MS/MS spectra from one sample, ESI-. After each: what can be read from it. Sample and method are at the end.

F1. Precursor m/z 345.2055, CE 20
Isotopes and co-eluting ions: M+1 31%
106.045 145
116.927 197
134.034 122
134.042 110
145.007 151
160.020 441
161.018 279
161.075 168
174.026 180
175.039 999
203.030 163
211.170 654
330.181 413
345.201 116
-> Tentative composition C21H29O4-. A better scan would help confirm this. (p = 0.73). Retention 114 s.
Fragment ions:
  211.170 C13H23O2-
  175.039 C10H7O3-
Candidates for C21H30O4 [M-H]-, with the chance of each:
  [10]-Dehydrogingerdione, CCCCCCCCCC(=O)CC(=O)C=Cc1ccc(O)c(OC)c1: 0.19
  CCCCCCCCCC(=O)C=C(O)C=Cc1ccc(O)c(OC)c1: 0.14
  something else: 0.67

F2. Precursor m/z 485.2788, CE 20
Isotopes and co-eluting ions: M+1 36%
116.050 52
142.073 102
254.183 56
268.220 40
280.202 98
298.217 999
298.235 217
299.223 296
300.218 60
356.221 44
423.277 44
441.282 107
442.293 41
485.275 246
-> Tentative composition C29H42O4P-. A better scan would help confirm this. Retention 115 s.

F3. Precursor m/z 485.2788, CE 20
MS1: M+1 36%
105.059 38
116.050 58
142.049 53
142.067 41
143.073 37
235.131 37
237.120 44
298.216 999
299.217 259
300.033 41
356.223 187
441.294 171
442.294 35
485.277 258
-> Tentative composition C29H42O4P-. A better scan would help confirm this. Retention 115 s.

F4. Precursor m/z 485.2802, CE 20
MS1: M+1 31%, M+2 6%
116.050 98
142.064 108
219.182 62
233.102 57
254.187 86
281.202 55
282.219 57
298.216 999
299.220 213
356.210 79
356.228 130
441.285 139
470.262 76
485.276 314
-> Tentative composition C31H37N2O3-. (p = 0.56). Retention 116 s.
Fragment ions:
  485.276 C31H37N2O3- (precursor)
  298.216 C20H28NO-
  281.202 C19H25N2-
  116.050 C8H6N-
Candidates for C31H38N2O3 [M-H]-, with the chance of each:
  CC(C)c1ccc2c(c1)CCC1C(C)(C(=O)NC(Cc3c[nH]c4ccccc34)C(=O)O)CCCC21C: 0.22
  something else: 0.78

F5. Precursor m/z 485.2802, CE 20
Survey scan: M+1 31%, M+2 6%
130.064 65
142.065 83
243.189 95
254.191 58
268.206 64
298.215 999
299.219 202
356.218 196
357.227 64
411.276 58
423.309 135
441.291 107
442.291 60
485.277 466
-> Tentative composition C29H42O4P-. A better scan would help confirm this. Retention 116 s.

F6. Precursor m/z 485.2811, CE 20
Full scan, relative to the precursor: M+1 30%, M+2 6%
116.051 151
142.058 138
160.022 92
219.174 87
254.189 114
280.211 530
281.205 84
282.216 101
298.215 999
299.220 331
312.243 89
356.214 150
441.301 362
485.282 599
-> Tentative composition C29H42O4P-. A better scan would help confirm this. Retention 117 s.

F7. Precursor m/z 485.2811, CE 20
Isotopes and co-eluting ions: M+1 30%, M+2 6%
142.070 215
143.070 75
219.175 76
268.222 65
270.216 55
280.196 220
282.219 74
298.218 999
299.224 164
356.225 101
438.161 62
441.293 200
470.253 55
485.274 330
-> Tentative composition C29H42O4P-. A better scan would help confirm this. Much of the strong signal is not assigned to this ion. Retention 117 s.

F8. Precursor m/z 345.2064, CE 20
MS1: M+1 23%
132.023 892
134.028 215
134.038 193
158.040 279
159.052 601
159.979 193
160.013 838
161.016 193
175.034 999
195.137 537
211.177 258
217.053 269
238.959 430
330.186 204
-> Tentative composition C21H29O4-. Much of the strong signal is not assigned to this ion. Retention 118 s.

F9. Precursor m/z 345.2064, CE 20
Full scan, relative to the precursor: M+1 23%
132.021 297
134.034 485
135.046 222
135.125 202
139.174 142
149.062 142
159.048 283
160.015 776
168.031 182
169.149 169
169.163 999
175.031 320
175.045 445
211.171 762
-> Tentative composition C21H29O4-. Much of the strong signal is not assigned to this ion. Retention 118 s.

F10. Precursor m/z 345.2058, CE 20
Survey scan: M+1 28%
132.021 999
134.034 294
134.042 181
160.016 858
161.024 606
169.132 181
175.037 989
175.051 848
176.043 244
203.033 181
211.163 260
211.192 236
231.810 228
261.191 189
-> Tentative composition C21H29O4-. A better scan would help confirm this. Much of the strong signal is not assigned to this ion. Retention 119 s.

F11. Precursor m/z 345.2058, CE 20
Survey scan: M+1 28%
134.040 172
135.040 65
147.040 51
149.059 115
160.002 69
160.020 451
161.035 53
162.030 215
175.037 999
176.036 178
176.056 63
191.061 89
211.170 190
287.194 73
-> Tentative composition C21H29O4-. A better scan would help confirm this. Much of the strong signal is not assigned to this ion. Retention 119 s.

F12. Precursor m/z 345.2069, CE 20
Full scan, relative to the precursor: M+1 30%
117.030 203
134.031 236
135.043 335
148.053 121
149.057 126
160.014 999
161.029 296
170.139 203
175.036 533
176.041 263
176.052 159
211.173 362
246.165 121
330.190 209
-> Tentative composition C21H29O4-. Much of the strong signal is not assigned to this ion. Retention 119 s.

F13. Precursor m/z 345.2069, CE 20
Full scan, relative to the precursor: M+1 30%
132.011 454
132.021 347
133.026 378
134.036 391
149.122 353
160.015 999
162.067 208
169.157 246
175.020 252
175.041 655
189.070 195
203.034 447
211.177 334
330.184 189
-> Tentative composition C21H29O4-. (p = 0.55). Retention 120 s.
Fragment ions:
  203.034 C11H7O4-
  189.070 C15H9-
  175.041 C10H7O3-
Candidates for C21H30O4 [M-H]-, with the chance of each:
  [10]-Dehydrogingerdione, CCCCCCCCCC(=O)CC(=O)C=Cc1ccc(O)c(OC)c1: 0.29
  CCCCCCCCCC(=O)C=C(O)C=Cc1ccc(O)c(OC)c1: 0.15
  COc1cc(O)ccc1C=CC(=O)OC1CC(C(C)(C)C)CCC1C: 0.03
  something else: 0.53

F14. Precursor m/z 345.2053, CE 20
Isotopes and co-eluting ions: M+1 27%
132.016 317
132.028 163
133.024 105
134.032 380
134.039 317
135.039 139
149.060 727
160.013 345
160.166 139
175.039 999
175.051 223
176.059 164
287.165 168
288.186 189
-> Tentative composition C21H29O4-. A better scan would help confirm this. Much of the strong signal is not assigned to this ion. Retention 120 s.

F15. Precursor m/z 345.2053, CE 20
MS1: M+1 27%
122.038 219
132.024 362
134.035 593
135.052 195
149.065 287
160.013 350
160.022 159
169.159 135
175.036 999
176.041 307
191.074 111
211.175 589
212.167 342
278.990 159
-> Tentative composition C21H29O4-. A better scan would help confirm this. Much of the strong signal is not assigned to this ion. Retention 120 s.

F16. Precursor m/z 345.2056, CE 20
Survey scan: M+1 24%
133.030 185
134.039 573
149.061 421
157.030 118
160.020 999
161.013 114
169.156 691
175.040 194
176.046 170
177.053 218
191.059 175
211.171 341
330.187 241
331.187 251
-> Tentative composition C21H29O4-. (p = 0.55). Retention 121 s.
Fragment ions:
  331.187 C20H27O4- loss of CH2
  211.171 C13H23O2-
  175.040 C10H7O3-
  149.061 C9H9O2-
  133.030 C8H5O2-
Candidates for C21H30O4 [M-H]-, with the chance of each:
  [10]-Dehydrogingerdione, CCCCCCCCCC(=O)CC(=O)C=Cc1ccc(O)c(OC)c1: 0.29
  CCCCCCCCCC(=O)C=C(O)C=Cc1ccc(O)c(OC)c1: 0.18
  something else: 0.53

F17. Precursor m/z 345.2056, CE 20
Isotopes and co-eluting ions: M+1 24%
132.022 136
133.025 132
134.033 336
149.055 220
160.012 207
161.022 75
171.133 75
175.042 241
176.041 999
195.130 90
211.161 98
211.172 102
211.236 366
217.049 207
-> Tentative composition C21H29O4-. A better scan would help confirm this. Much of the strong signal is not assigned to this ion. Retention 121 s.

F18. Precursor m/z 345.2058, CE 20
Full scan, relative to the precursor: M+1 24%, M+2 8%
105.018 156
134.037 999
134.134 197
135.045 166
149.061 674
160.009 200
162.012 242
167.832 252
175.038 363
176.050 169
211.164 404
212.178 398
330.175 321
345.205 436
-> Tentative composition C21H29O4-. (p = 0.55). Retention 121 s.
Fragment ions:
  345.205 C21H29O4- (precursor)
  149.061 C9H9O2-
  135.045 C8H7O2-
  105.018 C3H5O4-
Candidates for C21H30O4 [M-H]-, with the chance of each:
  [10]-Dehydrogingerdione, CCCCCCCCCC(=O)CC(=O)C=Cc1ccc(O)c(OC)c1: 0.30
  CCCCCCCCCC(=O)C=C(O)C=Cc1ccc(O)c(OC)c1: 0.15
  CCCCCCCCCC(O)=CC(=O)C=Cc1ccc(O)c(OC)c1: 0.04
  something else: 0.51

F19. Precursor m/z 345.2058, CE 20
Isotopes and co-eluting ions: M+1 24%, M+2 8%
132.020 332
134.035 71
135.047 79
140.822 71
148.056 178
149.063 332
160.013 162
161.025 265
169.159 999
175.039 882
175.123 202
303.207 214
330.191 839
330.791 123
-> Tentative composition C21H29O4-. (p = 0.65). Retention 121 s.
Fragment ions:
  175.039 C10H7O3-
  169.159 C11H21O-
  161.025 C9H5O3-
  135.047 C8H7O2-
Candidates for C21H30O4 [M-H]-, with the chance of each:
  [10]-Dehydrogingerdione, CCCCCCCCCC(=O)CC(=O)C=Cc1ccc(O)c(OC)c1: 0.29
  CCCCCCCCCC(=O)C=C(O)C=Cc1ccc(O)c(OC)c1: 0.22
  CCCCCCCCCC(O)=CC(=O)C=Cc1ccc(O)c(OC)c1: 0.08
  something else: 0.41

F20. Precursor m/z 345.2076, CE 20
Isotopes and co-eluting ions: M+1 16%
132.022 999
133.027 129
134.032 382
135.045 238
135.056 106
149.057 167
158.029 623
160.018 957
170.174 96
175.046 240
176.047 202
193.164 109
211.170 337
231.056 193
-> Tentative composition C21H29O4-. (p = 0.58). Retention 122 s.
Fragment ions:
  211.170 C13H23O2-
  135.045 C8H7O2-
Candidates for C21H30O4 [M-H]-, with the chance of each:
  CCCCCCCCCC(=O)C=C(O)C=Cc1ccc(O)c(OC)c1: 0.32
  [10]-Dehydrogingerdione, CCCCCCCCCC(=O)CC(=O)C=Cc1ccc(O)c(OC)c1: 0.11
  something else: 0.57

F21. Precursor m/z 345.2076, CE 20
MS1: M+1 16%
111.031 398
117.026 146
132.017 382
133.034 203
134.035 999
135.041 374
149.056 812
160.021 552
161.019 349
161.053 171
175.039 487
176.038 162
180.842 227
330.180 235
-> Tentative composition C21H29O4-. Much of the strong signal is not assigned to this ion. Retention 122 s.

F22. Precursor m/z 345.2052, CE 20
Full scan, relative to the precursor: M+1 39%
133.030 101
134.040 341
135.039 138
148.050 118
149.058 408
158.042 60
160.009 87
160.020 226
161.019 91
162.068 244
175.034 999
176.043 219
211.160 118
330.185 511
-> Tentative composition C21H29O4-. A better scan would help confirm this. Much of the strong signal is not assigned to this ion. Retention 122 s.

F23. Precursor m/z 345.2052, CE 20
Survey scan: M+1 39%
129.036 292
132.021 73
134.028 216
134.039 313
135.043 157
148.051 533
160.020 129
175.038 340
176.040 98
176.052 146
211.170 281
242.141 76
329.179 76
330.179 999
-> Tentative composition C21H29O4-. A better scan would help confirm this. Much of the strong signal is not assigned to this ion. Retention 122 s.

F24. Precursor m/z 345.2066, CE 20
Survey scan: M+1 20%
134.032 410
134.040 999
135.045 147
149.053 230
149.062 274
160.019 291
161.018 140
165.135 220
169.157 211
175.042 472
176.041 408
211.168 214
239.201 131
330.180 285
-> Tentative composition C21H29O4-. Much of the strong signal is not assigned to this ion. Retention 123 s.

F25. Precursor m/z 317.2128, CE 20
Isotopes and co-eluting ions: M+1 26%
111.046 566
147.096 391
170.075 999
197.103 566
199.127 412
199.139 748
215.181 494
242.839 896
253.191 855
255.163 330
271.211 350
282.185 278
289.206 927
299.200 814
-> Tentative composition C20H29O3-. Much of the strong signal is not assigned to this ion. Retention 123 s.

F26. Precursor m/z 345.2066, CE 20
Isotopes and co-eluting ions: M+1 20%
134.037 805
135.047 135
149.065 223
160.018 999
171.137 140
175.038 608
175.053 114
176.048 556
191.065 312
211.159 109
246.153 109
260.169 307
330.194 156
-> C21H29O4-; most likely C21H30O4 as [M-H]-. No structure assigned. Retention 123 s.

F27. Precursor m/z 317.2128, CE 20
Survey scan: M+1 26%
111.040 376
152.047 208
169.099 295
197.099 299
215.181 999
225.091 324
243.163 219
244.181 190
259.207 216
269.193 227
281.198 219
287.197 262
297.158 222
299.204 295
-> Tentative composition C20H29O3-. Much of the strong signal is not assigned to this ion. Retention 123 s.

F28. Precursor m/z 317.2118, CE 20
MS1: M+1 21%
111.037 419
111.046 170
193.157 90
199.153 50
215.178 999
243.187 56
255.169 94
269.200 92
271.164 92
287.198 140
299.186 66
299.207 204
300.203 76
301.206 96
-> Tentative composition C20H29O3-. Much of the strong signal is not assigned to this ion. Retention 124 s.

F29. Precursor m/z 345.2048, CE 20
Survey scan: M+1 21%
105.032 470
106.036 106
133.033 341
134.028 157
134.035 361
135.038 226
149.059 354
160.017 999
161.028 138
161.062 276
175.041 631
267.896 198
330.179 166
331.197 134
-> C21H29O4-; most likely C21H30O4 as [M-H]-. No structure assigned. A better scan would help confirm this. (p = 0.79). Retention 124 s.
Fragment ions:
  175.041 C10H7O3-
  161.062 C10H9O2-
  149.059 C9H9O2-
Candidates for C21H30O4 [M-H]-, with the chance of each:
  [10]-Dehydrogingerdione, CCCCCCCCCC(=O)CC(=O)C=Cc1ccc(O)c(OC)c1: 0.28
  CCCCCCCCCC(=O)C=C(O)C=Cc1ccc(O)c(OC)c1: 0.17
  something else: 0.55

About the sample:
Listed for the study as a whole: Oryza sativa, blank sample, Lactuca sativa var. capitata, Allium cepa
Acquired on: Waters Xevo G2 Q-Tof
Sample metadata: tissue: rhizome; organism: Zingiber officinale
Title: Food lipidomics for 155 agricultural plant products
